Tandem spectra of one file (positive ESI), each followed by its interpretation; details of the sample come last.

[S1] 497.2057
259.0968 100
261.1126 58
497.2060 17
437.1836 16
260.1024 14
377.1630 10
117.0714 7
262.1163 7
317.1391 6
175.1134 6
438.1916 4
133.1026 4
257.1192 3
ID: Ion formula probably C22H34NaO11+. A better scan would help confirm this. Observed at 288 s.

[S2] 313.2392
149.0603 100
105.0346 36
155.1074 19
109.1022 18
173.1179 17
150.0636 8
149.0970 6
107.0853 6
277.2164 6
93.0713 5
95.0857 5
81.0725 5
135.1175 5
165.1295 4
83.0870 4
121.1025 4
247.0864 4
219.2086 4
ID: Ion C18H33O4+, likely [M+H]+ of C18H32O4; structure open. Observed at 352 s.

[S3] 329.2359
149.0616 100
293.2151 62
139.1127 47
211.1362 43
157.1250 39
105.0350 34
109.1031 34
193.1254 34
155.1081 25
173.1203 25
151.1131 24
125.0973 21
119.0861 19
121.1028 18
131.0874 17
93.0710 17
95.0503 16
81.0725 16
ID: A weak lead: FA 18:2;O3, C18H32O5, [M+H]+. Observed at 301 s.

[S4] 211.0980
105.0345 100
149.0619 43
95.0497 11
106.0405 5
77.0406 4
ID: [M+H]+ of C11H14O4, probably 2-(2-Hydroxyethoxy)ethyl benzoate, O=C(OCCOCCO)c1ccccc1. Observed at 314 s.
Chance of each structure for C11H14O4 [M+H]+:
  0.75 2-(2-Hydroxyethoxy)ethyl benzoate, O=C(OCCOCCO)c1ccccc1
  0.25 something else

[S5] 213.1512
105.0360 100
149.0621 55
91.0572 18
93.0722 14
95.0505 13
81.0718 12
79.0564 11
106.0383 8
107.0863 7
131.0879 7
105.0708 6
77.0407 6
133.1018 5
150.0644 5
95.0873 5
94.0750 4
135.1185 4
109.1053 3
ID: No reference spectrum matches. Formula: undetermined. By mass alone: 107.0863 C8H11+, 81.0718 C6H9+. Observed at 283 s.

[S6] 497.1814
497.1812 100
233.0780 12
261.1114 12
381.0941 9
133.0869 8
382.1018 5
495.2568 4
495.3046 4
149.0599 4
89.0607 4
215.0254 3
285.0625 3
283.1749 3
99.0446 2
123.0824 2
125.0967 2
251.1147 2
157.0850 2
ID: Ion C25H30NaO9+, likely [M+Na]+ of C25H30O9; structure open. A better scan would help confirm this. Observed at 340 s.

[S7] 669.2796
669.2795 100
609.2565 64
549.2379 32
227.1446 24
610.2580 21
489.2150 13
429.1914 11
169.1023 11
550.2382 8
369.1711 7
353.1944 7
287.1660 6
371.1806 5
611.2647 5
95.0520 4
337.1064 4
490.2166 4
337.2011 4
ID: Ion formula probably C30H46NaO15+. A better scan would help confirm this. Observed at 318 s.

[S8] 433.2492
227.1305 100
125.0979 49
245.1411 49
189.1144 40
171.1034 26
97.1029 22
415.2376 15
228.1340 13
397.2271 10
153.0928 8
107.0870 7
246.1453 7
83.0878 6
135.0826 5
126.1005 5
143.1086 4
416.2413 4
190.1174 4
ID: Ion formula probably C21H37O9+. Observed at 293 s.

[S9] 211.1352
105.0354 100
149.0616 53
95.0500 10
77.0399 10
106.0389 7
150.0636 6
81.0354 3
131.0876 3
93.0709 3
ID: Ion C12H19O3+, likely [M+H]+ of C12H18O3; structure open. A better scan would help confirm this. Observed at 297 s.

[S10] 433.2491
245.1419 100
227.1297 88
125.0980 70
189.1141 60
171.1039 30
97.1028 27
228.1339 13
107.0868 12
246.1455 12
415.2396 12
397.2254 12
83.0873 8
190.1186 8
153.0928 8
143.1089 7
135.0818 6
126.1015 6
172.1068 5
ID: Composition C21H37O9+; not identified further. A better scan would help confirm this. Observed at 289 s.

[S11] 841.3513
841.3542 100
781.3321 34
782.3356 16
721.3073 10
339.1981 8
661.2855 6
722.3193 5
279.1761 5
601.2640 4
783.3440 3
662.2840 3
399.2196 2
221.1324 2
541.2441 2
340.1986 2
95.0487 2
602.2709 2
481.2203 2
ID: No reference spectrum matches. Formula: undetermined. Mass differences fit C2H4O2 to 781.3321, C6H12O6 to 661.2855. Observed at 343 s.

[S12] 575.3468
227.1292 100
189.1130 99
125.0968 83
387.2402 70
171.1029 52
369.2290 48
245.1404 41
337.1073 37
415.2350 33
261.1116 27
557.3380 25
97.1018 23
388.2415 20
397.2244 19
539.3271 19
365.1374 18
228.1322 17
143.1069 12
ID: Ion formula probably C29H51O11+. Observed at 344 s.

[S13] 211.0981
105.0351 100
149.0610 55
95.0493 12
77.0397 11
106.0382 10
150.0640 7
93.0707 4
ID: [M+H]+ of C11H14O4, probably 2-(2-Hydroxyethoxy)ethyl benzoate, O=C(OCCOCCO)c1ccccc1. Observed at 318 s.
Chance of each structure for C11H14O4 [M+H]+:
  0.75 2-(2-Hydroxyethoxy)ethyl benzoate, O=C(OCCOCCO)c1ccccc1
  0.25 something else

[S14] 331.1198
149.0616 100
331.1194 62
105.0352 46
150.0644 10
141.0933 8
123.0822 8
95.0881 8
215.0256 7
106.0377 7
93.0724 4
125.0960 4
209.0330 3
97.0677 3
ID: Ion C18H19O6+, likely [M+H]+ of C18H18O6; structure open. Observed at 287 s.
Chance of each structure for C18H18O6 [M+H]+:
  0.11 O=C(OCCOOCCOC(=O)c1ccccc1)c1ccccc1 (in silico)
  0.04 O=C(OCCOCCOC(=O)c1ccccc1O)c1ccccc1 (in silico)
  0.85 something else

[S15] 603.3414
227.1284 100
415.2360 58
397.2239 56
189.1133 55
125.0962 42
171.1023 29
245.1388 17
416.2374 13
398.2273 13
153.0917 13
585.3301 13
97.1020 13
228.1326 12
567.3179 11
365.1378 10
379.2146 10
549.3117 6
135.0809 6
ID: Ion formula probably C30H51O12+. Observed at 351 s.

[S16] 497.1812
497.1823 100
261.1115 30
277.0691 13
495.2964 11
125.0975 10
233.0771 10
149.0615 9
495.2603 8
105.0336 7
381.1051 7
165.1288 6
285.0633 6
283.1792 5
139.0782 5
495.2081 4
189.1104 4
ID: Ion C25H30NaO9+, likely [M+Na]+ of C25H30O9; structure open. Class: Benzene and substituted derivatives. A better scan would help confirm this. Observed at 335 s.

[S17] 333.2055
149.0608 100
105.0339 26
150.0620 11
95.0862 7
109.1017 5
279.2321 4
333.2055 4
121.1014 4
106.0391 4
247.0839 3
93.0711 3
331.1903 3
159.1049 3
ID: Ion formula probably C20H29O4+. A better scan would help confirm this. Observed at 335 s.

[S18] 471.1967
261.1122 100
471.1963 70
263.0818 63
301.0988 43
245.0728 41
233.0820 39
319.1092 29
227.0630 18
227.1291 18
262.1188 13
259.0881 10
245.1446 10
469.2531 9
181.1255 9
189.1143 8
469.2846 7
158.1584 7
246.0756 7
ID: Ion formula probably C24H32NaO8+. A better scan would help confirm this. Observed at 294 s.

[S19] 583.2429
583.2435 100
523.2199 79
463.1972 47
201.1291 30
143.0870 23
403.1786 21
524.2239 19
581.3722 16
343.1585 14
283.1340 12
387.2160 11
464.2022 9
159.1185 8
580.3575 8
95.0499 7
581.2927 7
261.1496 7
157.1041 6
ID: Ion formula probably C26H40NaO13+. Observed at 304 s.

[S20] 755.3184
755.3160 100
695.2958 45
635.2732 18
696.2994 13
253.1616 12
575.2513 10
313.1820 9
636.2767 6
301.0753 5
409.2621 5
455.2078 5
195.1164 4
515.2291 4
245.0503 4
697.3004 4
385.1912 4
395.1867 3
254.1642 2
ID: Ion formula probably C34H52NaO17+. Observed at 332 s.

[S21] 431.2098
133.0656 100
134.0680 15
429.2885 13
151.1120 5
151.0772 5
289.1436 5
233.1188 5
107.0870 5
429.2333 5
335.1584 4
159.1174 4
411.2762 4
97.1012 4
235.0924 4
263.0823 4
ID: Composition C24H31O7+; not identified further. A better scan would help confirm this. Observed at 334 s.

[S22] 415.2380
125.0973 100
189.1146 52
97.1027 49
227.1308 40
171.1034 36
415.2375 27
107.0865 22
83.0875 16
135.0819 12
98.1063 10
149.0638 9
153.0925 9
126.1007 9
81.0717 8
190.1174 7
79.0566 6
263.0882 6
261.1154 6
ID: Ion formula probably C21H35O8+. Observed at 289 s.

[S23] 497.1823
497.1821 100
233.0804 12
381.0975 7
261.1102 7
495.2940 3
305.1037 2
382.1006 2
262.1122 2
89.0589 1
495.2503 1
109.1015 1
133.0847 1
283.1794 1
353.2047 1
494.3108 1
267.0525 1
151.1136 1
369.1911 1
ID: Ion C25H30NaO9+, likely [M+Na]+ of C25H30O9; structure open. Class: Benzene and substituted derivatives. A better scan would help confirm this. Observed at 338 s.

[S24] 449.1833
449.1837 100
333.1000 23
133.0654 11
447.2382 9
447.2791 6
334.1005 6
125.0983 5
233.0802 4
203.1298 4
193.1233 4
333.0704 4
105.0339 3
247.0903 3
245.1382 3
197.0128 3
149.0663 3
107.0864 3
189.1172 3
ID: Ion formula probably C21H30NaO9+. A better scan would help confirm this. Observed at 305 s.

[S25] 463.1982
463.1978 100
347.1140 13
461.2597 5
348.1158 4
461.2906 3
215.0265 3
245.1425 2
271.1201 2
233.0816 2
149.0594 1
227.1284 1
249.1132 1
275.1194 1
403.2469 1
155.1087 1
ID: Ion C22H32NaO9+, likely [M+Na]+ of C22H32O9; structure open. A better scan would help confirm this. Observed at 320 s.

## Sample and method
Organism or sample type: Homo sapiens
Mass spectrometer: maXis
Preparation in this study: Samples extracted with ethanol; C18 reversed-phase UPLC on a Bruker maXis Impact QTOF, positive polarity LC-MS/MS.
Material: oral cavity swab
Method: C18 RP-UPLC maXis Impact positive mode
Clinical group: healthy late preterm infant
Repository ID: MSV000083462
